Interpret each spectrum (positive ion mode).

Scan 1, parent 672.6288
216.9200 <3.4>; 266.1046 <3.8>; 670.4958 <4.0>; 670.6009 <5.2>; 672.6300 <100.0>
Best ion formula, uncertain: C42H83NNaO3+. This ion alone may not settle the call. Elutes at 12.0 min.

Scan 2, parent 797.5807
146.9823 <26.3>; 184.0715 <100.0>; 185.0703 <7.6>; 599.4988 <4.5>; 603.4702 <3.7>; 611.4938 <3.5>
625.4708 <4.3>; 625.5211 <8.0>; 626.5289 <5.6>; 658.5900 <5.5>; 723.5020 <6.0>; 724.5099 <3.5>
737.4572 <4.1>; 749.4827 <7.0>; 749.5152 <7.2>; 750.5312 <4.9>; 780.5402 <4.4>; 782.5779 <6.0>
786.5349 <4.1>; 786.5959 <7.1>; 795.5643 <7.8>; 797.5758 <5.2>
Ion C44H82N2O8P+, likely [M+NH4]+ of C44H78NO8P; structure open. Estimated probability 0.76. Elutes at 12.1 min.
Peaks:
184.0715 = C9H12O4+•
185.0703 = C11H9N2O+
625.5211 = C41H69O4+
723.5020 = C40H72N2O7P+
797.5758 = precursor

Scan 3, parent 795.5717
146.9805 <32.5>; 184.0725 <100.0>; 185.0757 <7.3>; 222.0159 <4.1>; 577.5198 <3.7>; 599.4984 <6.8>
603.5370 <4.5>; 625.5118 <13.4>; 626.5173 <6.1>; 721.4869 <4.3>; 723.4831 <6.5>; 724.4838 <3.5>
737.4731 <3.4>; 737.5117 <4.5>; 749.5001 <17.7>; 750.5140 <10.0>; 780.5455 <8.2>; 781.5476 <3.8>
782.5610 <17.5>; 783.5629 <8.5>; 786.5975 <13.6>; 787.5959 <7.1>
Best ion formula, uncertain: C45H81NO8P+. Elutes at 12.2 min.

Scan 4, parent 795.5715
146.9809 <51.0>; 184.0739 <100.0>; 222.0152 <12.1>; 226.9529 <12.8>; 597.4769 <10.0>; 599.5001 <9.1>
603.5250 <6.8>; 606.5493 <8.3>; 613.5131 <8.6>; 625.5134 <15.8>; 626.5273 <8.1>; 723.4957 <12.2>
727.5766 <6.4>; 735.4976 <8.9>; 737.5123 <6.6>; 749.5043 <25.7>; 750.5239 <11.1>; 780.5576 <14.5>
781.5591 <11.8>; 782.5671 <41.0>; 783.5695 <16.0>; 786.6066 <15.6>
Best ion formula, uncertain: C45H81NO8P+. Elutes at 12.2 min.

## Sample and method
Source given for the study: animalia
Mass spectrometer: maXis
Preparation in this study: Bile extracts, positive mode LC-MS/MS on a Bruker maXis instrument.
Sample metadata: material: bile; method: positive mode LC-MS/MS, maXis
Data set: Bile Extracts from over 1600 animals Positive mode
Tags: Bile Acids, Animals, Bile Salts
Repository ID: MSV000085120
